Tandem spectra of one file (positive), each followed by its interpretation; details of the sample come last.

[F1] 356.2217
75.029=0.038  95.054=0.044  103.050=0.039  104.057=0.037  117.070=0.044(C9H9+)  131.046=0.239  132.051=0.077  135.044=1.000(C8H7O2+)  135.077=0.036  136.047=0.040  145.065=0.042(C10H9O+)  157.062=0.103  161.058=0.063  162.104=0.050  185.065=0.063  185.093=0.087  215.106=0.045(C14H15O2+)  225.087=0.035  227.113=0.046  257.142=0.063  275.154=0.233  276.164=0.053
Annotation?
Composition C22H30NO3+; not identified further. Likely class: Benzodioxoles. This scan alone may not settle the call. (p = 0.95). Retention 480 s.

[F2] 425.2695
107.088=0.039  109.101=0.077(C8H13+)  113.000=0.951(CH6O4P+)  133.103=0.052  145.102=0.042(C11H13+)  148.118=0.069  149.130=0.058  156.094=0.038  159.119=0.066  161.127=0.078  165.088=0.053  169.027=0.788(C4H10O5P+)  187.146=0.038  189.156=0.044  205.160=0.060(C14H21O+)  235.076=0.038  237.116=0.040  258.251=0.041  313.272=1.000  314.275=0.224  339.227=0.054  341.035=0.041
Annotation?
C20H42O7P+; most likely C20H41O7P as [M+H]+. No structure assigned. Likely class: Glycerophospholipids. This scan alone may not settle the call. (p = 0.82). Retention 493 s.
Chance of each structure for C20H41O7P [M+H]+: CCCCCCCCCCCCCCCC(=O)OCC(O)COP(=O)(O)OC 0.49; CCCCCCCCCCCCCCCC(=O)OC(CO)COP(=O)(O)OC (in silico) 0.04; not listed 0.47

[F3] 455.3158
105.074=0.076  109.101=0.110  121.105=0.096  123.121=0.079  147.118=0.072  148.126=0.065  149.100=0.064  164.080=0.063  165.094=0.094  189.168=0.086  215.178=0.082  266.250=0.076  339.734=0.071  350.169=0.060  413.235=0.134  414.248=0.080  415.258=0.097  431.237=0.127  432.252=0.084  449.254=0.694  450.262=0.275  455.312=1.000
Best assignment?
Best ion formula, uncertain: C27H44NaO4+. Another ion of the same compound would help confirm this. Some main peaks are unassigned, so the spectrum may be mixed. Retention 504 s.

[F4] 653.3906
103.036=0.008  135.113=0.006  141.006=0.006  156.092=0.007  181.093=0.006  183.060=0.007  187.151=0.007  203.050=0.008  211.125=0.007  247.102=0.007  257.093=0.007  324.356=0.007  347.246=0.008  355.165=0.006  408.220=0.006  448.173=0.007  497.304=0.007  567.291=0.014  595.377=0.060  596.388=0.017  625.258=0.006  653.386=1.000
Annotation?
Composition C33H58NaO11+; not identified further. Another ion of the same compound would help confirm this. Retention 509 s.

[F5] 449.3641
93.072=0.029  95.088=0.032  113.002=0.051  123.077=0.037  135.116=0.040  150.066=0.033  151.076=1.000(C9H11O2+)  152.079=0.097  163.112=0.033  165.097=0.045  169.028=0.055  176.082=0.030  177.090=0.070  189.091=0.029  191.107=0.395(C12H15O2+)  192.113=0.054  205.122=0.114(C13H17O2+)  207.109=0.035  339.292=0.164  412.337=0.030  430.348=0.040  431.350=0.030
What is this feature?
Best ion formula, uncertain: C28H49O4+. Another ion of the same compound would help confirm this. (p = 0.67). Retention 520 s.

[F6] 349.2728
109.064=0.031  119.083=0.021  123.080=0.072(C8H11O+)  135.079=0.039  179.143=1.000(C12H19O+)  180.148=0.159  194.165=0.022  349.272=0.127(C20H38NaO3+ (precursor))
Best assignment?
Best ion formula, uncertain: C20H38NaO3+. The call may need more than this one scan. (p = 0.53). Retention 522 s.

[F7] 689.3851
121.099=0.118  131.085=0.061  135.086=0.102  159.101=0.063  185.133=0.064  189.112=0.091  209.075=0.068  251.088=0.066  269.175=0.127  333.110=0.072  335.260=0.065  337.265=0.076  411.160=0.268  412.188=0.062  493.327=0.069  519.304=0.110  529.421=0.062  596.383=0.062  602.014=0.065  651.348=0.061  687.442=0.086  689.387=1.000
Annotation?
Fragments with one fitting formula: 131.085 C10H11+. No confident formula. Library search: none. Retention 537 s.

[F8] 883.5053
91.054=0.046(C7H7+)  107.085=0.041(C8H11+)  109.104=0.031  123.080=0.036  129.071=0.039  147.117=0.099(C11H15+)  161.132=0.044(C12H17+)  171.114=0.136  172.119=0.035  189.127=0.102(C13H17O+)  207.138=0.231(C13H19O2+)  208.137=0.043  243.215=0.031  261.220=0.112  281.175=0.513(C16H25O4+)  282.177=0.120  317.248=0.064(C21H33O2+)  335.258=0.753(C21H35O3+)  336.260=0.169  541.389=1.000(C34H53O5+)  542.392=0.285  543.398=0.061
What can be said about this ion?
C46H75O16+; most likely C46H74O16 as [M+H]+. No structure assigned. This scan alone may not settle the call. (p = 0.78). Retention 540 s.

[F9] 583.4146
105.070=0.202(C8H9+)  119.086=0.323(C9H11+)  133.099=0.197  145.101=0.212(C11H13+)  159.117=0.224(C12H15+)  165.090=0.340(C10H13O2+)  169.103=0.188  171.116=0.233  173.132=0.200(C13H17+)  183.115=0.365  185.132=0.276(C14H17+)  187.147=0.259  195.117=0.182(C15H15+)  197.133=0.197(C15H17+)  203.142=0.331(C14H19O+)  209.131=0.226  211.144=0.188  221.154=0.337(C14H21O2+)  491.353=1.000(C33H47O3+ loss of C7H8)  492.357=0.335  558.016=0.191  583.415=0.445(C40H55O3+ (precursor))
What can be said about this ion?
Best ion formula, uncertain: C40H55O3+. The call may need more than this one scan. (p = 0.64). Retention 546 s.

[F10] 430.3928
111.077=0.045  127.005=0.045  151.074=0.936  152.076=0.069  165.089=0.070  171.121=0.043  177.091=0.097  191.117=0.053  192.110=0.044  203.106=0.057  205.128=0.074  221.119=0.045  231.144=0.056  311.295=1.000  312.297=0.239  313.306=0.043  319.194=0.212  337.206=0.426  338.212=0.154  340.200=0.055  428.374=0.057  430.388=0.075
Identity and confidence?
Best ion formula, uncertain: C25H52NO4+. The call may need more than this one scan. Retention 582 s.

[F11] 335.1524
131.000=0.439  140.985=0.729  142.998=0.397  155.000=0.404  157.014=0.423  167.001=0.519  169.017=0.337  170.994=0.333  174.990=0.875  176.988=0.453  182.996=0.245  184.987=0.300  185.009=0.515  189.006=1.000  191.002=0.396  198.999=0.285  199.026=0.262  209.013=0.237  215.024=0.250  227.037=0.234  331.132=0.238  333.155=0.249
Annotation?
No confident formula. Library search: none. Retention 588 s.

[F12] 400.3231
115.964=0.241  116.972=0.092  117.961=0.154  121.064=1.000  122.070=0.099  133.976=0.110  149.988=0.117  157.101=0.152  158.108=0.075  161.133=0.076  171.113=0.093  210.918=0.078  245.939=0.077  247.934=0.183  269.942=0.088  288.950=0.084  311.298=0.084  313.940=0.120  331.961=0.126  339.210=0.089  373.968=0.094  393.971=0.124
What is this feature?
Best ion formula, uncertain: C26H42NO2+. Some main peaks are unassigned, so the spectrum may be mixed. Retention 614 s.

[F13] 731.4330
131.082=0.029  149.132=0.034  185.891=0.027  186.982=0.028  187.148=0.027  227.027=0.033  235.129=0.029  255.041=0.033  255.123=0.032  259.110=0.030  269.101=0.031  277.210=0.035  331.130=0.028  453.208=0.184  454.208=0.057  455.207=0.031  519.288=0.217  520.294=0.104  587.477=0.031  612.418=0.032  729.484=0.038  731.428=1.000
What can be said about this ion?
Fragments with one fitting formula: 149.132 C11H17+. No confident formula. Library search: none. Retention 625 s.

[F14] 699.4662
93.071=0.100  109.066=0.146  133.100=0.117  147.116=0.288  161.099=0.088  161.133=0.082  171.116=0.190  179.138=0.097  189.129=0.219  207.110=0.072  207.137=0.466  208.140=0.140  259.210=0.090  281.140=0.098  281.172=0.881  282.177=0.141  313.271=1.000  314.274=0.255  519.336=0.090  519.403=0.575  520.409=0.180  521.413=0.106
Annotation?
Losses from the precursor: C6H12O6 to 519.403. Fragments with one fitting formula: 171.116 C13H15+, 161.133 C12H17+, 93.071 C7H9+. No confident formula. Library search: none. Retention 631 s.

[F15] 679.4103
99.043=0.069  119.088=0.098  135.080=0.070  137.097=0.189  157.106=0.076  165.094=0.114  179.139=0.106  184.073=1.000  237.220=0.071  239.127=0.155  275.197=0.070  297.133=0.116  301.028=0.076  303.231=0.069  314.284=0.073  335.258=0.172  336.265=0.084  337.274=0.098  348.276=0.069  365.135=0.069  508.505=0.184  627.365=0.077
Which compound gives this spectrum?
Fragments with one fitting formula: 137.097 C9H13O+. No confident formula. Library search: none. Retention 663 s.

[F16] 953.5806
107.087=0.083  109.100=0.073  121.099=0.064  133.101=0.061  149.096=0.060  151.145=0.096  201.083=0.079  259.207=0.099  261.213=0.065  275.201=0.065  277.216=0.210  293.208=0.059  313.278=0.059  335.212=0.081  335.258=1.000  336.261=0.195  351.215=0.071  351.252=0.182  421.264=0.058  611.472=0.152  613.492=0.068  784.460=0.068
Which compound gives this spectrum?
Fragments with one fitting formula: 149.096 C10H13O+, 133.101 C10H13+. No confident formula. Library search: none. Retention 691 s.

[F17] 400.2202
115.965=0.153  117.959=0.076  137.060=1.000(C8H9O2+)  138.066=0.093  148.963=0.064  151.079=0.073  151.984=0.059  163.078=0.192  177.021=0.064  177.092=0.601  178.092=0.095  191.104=0.169(C10H13N3O+•)  204.971=0.059  223.082=0.059(C9H11N4O3+)  229.075=0.102  245.931=0.064  246.926=0.081  247.939=0.076  303.123=0.104  317.183=0.068(C13H25N4O5+ loss of C4H5NO)  321.141=0.097  373.968=0.073
Identity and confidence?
Best ion formula, uncertain: C17H30N5O6+. The call may need more than this one scan. (p = 0.64). Retention 693 s.

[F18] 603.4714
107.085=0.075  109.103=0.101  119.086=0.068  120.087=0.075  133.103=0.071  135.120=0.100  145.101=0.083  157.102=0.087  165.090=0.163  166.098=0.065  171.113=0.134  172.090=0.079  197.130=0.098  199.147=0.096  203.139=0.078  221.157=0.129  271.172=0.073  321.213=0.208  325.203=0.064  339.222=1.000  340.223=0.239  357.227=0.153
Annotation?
Fragments with one fitting formula: 171.113 C8H15N2O2+, 157.102 C12H13+, 145.101 C11H13+, 119.086 C9H11+, 107.085 C8H11+. No confident formula. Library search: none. Retention 727 s.

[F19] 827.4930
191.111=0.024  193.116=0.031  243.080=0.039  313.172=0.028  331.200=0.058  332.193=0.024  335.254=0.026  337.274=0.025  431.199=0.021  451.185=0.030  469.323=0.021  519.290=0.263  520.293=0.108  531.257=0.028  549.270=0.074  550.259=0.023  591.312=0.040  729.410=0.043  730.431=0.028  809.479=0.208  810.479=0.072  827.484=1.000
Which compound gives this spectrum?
Losses from the precursor: H2O to 809.479. No confident formula. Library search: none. Retention 738 s.

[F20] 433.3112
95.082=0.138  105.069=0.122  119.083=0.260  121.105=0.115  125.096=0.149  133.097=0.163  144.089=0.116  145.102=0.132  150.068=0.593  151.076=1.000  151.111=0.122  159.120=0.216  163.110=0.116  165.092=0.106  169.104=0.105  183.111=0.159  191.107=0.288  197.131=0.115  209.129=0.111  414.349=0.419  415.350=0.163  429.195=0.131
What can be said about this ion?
Fragments with one fitting formula: 151.076 C9H11O2+, 133.097 C5H13N2O2+. No confident formula. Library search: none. Retention 741 s.

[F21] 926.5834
121.100=0.146  133.102=0.104  135.121=0.147  159.123=0.136  173.135=0.102  187.145=0.118  215.187=0.235  233.187=0.270  261.219=0.127  262.220=0.152  307.227=0.813(C19H31O3+)  308.224=0.112  313.271=0.220  317.174=0.101(C19H25O4+)  335.257=1.000(C21H35O3+)  336.260=0.190  337.277=0.155(C24H35N+•)  567.431=0.164  585.453=0.155(C37H61O5+)  586.448=0.116(C36H60NO5+)  603.457=0.101(C37H64O4P+)  653.293=0.097
Which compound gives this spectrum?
Best ion formula, uncertain: C49H85NO13P+. This scan alone may not settle the call. (p = 0.72). Retention 742 s.

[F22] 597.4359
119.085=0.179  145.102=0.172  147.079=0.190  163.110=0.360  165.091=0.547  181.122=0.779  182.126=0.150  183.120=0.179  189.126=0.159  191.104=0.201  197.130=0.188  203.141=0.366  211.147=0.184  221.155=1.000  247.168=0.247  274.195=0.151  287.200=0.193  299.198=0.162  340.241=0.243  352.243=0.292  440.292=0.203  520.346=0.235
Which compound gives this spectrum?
Fragments with one fitting formula: 145.102 C11H13+. No confident formula. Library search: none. Retention 744 s.

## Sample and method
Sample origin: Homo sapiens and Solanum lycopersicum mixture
Instrument: maXis
Material: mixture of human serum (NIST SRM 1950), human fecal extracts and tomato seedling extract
Extract: 70/30 methanol/water, SPE Oasis HLB
Serum percent: 0
Dataset: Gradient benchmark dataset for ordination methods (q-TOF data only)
